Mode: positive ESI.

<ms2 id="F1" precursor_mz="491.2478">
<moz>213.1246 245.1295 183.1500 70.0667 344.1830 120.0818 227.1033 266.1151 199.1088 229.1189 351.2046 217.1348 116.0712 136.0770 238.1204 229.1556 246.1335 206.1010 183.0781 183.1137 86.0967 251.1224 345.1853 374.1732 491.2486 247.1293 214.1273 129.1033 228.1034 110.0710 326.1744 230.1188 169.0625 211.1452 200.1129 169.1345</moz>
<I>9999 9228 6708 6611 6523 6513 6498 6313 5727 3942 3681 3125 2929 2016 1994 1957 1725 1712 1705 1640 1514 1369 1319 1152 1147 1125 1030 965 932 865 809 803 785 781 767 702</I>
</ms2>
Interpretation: By mass alone: 169.1345 C9H17N2O+, 129.1033 C6H13N2O+, 120.0818 C8H10N+, 116.0712 C5H10NO2+, 86.0967 C5H12N+. Possible markers: 120.0818 (phenylalanine immonium), 86.0967 (leucine or isoleucine immonium). Retention 2.9 min.

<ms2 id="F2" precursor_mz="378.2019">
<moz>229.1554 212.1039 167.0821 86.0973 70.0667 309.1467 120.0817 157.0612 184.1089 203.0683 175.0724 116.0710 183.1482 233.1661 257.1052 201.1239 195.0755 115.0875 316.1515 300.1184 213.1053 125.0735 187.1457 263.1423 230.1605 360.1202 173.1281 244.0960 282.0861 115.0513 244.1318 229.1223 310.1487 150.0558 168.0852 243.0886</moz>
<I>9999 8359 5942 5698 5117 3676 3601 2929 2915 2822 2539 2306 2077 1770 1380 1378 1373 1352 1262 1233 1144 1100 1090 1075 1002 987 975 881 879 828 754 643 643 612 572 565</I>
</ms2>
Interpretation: Likely magnesium adduct ion: MgC18H30N2O5+. Estimated probability 0.60. Retention 2.9 min.

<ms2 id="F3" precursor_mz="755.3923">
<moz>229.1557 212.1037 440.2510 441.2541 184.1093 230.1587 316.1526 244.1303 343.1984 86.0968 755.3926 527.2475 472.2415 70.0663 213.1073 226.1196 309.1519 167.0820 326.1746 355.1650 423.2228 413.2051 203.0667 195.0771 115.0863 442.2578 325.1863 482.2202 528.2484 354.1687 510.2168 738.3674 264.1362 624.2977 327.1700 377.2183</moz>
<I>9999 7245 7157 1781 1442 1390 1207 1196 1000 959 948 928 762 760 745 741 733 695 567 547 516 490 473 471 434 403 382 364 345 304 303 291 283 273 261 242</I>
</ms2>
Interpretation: By mass alone: 167.0820 C8H11N2O2+, 86.0968 C5H12N+. Tentative formulas, best first: C36H59N4O11S+ 0.27. Retention 2.9 min.

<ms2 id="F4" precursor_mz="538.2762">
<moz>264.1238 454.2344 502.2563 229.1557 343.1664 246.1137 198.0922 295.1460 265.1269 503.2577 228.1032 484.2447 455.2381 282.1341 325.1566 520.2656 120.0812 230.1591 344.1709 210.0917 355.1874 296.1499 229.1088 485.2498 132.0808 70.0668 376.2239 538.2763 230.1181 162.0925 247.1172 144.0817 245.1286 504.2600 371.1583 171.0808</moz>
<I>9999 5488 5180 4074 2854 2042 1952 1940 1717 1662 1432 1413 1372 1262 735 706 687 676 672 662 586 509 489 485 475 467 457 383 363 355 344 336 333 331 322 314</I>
<ann>"C14H18NO4+" "C22H34N2O8+•" "C26H36N3O7+ loss of 2 H2O" "C11H21N2O3+" "C19H23N2O4+" "C14H16NO3+" "C13H12NO+" "C18H19N2O2+" "" "" "C14H14NO2+" "C23H36N2O9+•" "" "" "" "" "C8H10N+" "" "" "C14H12NO+" "C17H27N2O6+" "" "" "" "C9H10N+" "" "" "precursor" "" "" "" "" "" "" "" ""</ann>
</ms2>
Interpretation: Tentative composition C26H40N3O9+. Estimated probability 0.57. Retention 2.9 min.
Ranked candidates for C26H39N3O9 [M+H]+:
  CC(C)CC(NC(=O)C1CCCN1C(=O)C(Cc1ccccc1)NCC(=O)C(O)C(O)C(O)CO)C(=O)O (in silico) 0.06
  CCC(C)C(NC(=O)C1CCCN1C(=O)C(Cc1ccccc1)NCC(=O)C(O)C(O)C(O)CO)C(=O)O (in silico) 0.06
  none of these 0.88

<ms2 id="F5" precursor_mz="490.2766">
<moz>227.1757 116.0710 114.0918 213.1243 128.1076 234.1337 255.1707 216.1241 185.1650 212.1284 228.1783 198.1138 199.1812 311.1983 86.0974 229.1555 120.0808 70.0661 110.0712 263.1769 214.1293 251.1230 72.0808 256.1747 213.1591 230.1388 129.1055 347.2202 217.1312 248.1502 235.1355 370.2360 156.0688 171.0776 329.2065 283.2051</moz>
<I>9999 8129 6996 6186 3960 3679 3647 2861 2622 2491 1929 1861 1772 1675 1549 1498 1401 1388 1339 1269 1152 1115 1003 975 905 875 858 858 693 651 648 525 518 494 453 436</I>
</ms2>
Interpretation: Tentative composition C25H37N4O6+. The selected precursor is its M+1 isotope peak. Estimated probability 0.51. Retention 3.0 min.

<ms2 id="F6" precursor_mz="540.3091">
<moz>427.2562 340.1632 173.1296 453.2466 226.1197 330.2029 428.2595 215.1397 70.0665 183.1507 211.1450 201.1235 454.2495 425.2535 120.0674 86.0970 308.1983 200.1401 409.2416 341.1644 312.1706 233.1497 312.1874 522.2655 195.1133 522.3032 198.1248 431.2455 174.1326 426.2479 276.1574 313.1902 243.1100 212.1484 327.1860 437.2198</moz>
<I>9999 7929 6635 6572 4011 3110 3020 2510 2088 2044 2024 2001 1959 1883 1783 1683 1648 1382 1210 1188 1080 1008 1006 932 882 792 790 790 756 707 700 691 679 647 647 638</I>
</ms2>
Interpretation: By mass alone: 173.1296 C8H17N2O2+, 86.0970 C5H12N+. Possible markers: 86.0970 (leucine or isoleucine immonium). Retention 3.1 min.

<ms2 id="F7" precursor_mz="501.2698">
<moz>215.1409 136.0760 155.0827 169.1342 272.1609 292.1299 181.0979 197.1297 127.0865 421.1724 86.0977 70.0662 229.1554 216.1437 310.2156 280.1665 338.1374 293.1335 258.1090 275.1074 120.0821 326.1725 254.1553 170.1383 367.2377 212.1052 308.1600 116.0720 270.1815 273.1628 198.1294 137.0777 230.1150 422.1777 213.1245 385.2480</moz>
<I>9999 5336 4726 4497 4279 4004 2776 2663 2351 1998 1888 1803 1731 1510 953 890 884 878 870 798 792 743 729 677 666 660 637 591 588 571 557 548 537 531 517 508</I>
<ann>"C10H19N2O3+" "C8H10NO+" "C7H11N2O2+" "C9H17N2O+" "C10H20N6O3+•" "" "C9H13N2O2+" "C10H17N2O2+" "C6H11N2O+" "" "C5H12N+" "C4H8N+" "C11H21N2O3+" "" "" "C14H22N3O3+" "C15H20N3O6+" "" "C10H16N3O5+" "" "C8H10N+" "C15H24N3O5+" "C17H20NO+" "" "" "" "" "C5H10NO2+" "" "" "C14H16N+" "" "C9H16N3O4+" "" "C10H17N2O3+" ""</ann>
</ms2>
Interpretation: Ion C21H37N6O8+, likely [M+H]+ of C21H36N6O8; structure open. A better scan would help confirm this. Estimated probability 0.72. Retention 3.1 min.

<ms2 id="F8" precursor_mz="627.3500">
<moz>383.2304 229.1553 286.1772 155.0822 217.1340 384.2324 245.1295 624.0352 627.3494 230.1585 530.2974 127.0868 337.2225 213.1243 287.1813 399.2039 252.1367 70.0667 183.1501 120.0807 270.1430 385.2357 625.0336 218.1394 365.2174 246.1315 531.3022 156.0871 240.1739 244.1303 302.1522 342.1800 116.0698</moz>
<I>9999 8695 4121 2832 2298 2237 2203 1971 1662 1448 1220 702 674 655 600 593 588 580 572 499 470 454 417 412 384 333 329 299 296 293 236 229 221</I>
<ann>"C18H31N4O5+" "C11H21N2O3+" "C13H24N3O4+" "C7H11N2O2+" "C13H17N2O+" "" "C14H17N2O2+" "" "precursor" "" "" "C6H11N2O+" "" "C10H17N2O3+" "" "C21H27N4O4+" "" "" "C10H19N2O+" "C8H10N+" "C7H20N5O6+" "" "" "" "" "" "" "" "" "" "" "" ""</ann>
</ms2>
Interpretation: Likely Isoleucine, L-prolyl-phenylalanyl-prolylglycyl-prolyl-, CCC(C)C(NC(=O)C1CCCN1C(=O)CNC(=O)C1CCCN1C(=O)C(Cc1ccccc1)NC(=O)C1CCCN1)C(=O)O or a close isomer (C32H46N6O7, [M+H]+). Estimated probability 0.70. Retention 3.1 min.
Ranked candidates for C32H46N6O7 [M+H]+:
  Isoleucine, L-prolyl-phenylalanyl-prolylglycyl-prolyl-, CCC(C)C(NC(=O)C1CCCN1C(=O)CNC(=O)C1CCCN1C(=O)C(Cc1ccccc1)NC(=O)C1CCCN1)C(=O)O 0.70
  CC(C)CC(NC(=O)C1CCCN1C(=O)CNC(=O)C1CCCN1C(=O)C(Cc1ccccc1)NC(=O)C1CCCN1)C(=O)O (in silico) 0.03
  none of these 0.27

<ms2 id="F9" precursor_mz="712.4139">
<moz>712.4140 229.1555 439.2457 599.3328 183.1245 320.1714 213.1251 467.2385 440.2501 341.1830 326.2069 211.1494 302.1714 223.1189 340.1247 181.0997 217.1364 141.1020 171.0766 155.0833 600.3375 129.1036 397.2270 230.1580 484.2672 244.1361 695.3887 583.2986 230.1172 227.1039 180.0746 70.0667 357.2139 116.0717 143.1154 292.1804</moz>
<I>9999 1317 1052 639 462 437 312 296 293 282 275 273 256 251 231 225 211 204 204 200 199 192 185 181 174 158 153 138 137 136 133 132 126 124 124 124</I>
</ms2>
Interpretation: Losses from the precursor: NH3 to 695.3887. By mass alone: 116.0717 C5H10NO2+. Retention 3.1 min.

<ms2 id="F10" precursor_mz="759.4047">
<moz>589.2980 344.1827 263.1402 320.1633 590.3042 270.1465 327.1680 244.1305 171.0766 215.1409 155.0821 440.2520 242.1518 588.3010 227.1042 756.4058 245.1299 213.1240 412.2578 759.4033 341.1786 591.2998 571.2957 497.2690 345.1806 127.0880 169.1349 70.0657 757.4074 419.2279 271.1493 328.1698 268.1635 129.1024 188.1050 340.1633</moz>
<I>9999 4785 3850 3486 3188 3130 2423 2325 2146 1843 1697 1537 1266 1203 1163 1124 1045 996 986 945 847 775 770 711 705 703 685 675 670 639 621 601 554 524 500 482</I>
<ann>"C23H41N8O10+" "C15H26N3O6+" "C14H19N2O3+" "" "" "C12H20N3O4+" "C14H23N4O5+" "C10H18N3O4+" "C7H11N2O3+" "C10H19N2O3+" "C7H11N2O2+" "" "C11H20N3O3+" "C24H42N7O10+" "C10H15N2O4+" "" "C14H17N2O2+" "C10H17N2O3+" "C19H34N5O5+" "precursor" "C22H21N4+" "" "C33H39N4O5+" "C28H37N2O6+" "C15H21N8O2+" "C6H11N2O+" "C9H17N2O+" "C4H8N+" "" "C16H31N6O7+" "" "" "C8H22N5O5+" "C6H13N2O+" "" "C14H22N5O5+"</ann>
</ms2>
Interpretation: Ion C36H55N8O10+, likely [M+H]+ of C36H54N8O10; structure open. Estimated probability 0.76. Retention 3.1 min.

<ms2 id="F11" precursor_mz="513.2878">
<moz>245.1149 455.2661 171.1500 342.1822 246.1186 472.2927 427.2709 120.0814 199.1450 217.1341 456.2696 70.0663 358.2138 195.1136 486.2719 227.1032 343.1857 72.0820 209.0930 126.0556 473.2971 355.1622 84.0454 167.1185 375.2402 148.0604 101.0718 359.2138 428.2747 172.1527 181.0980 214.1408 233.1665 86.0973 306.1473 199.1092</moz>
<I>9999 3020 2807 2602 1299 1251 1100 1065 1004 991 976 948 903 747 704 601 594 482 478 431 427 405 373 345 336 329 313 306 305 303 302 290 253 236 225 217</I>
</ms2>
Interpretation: By mass alone: 171.1500 C9H19N2O+, 120.0814 C8H10N+. Retention 3.2 min.

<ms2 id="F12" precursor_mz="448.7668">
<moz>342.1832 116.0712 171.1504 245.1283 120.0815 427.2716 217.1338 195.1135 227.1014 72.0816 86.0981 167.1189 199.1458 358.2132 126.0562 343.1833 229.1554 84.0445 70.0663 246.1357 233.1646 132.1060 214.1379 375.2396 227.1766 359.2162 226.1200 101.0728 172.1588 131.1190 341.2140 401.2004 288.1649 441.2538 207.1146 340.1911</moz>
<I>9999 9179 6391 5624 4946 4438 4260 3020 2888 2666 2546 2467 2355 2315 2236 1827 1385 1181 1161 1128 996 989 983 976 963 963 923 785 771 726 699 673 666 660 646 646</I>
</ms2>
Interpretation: By mass alone: 171.1504 C9H19N2O+, 167.1189 C9H15N2O+, 131.1190 C6H15N2O+, 120.0815 C8H10N+, 116.0712 C5H10NO2+, 84.0445 C4H6NO+, 72.0816 C4H10N+. Possible markers: 120.0815 (phenylalanine immonium). Retention 3.3 min.

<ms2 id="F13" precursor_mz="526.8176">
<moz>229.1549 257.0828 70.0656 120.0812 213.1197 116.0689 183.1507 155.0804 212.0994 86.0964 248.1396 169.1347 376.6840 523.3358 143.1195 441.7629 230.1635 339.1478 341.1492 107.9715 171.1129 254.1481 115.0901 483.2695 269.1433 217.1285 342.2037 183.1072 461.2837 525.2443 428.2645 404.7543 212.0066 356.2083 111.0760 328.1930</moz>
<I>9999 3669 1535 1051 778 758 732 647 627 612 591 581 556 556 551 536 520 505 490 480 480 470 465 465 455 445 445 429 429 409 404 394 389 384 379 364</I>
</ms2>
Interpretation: By mass alone: 169.1347 C9H17N2O+, 120.0812 C8H10N+, 70.0656 C4H8N+. Possible markers: 70.0656 (proline immonium). Retention 3.3 min.

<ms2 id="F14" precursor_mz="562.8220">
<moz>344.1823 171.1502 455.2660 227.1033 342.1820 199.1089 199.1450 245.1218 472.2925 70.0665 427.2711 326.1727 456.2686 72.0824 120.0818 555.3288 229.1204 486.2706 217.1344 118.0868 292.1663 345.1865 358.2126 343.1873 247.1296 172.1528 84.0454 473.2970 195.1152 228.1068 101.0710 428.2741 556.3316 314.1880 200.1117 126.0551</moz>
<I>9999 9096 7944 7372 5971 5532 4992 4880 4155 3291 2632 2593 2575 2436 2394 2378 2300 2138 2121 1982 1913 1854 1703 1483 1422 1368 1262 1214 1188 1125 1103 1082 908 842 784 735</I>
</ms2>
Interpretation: By mass alone: 171.1502 C9H19N2O+, 120.0818 C8H10N+, 118.0868 C5H12NO2+. Possible markers: 120.0818 (phenylalanine immonium). Retention 3.4 min.

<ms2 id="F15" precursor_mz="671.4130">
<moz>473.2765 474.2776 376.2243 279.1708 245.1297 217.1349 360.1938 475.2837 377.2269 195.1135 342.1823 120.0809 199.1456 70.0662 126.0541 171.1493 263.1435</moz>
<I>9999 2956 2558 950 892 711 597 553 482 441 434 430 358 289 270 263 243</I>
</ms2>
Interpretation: The ion is C35H55N6O7+. Retention 3.4 min.

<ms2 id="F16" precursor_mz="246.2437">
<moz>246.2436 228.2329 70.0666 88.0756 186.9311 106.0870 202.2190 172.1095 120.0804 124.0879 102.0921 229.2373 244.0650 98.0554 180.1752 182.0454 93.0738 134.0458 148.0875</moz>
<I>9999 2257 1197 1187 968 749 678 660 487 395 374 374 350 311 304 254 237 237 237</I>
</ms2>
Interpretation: The ion is C14H32NO2+. A better scan would help confirm this. Retention 3.7 min.

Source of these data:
Organism: Bacteroides vulgatus
MS platform: impact HD
Run details: time: 48 h; setting: anaerobic; strain: ATCC 8482; material: bacterial culture; medium: diluted BHI; extract: methanol-water (1:1); treatment: reference chemical compound mix
Study: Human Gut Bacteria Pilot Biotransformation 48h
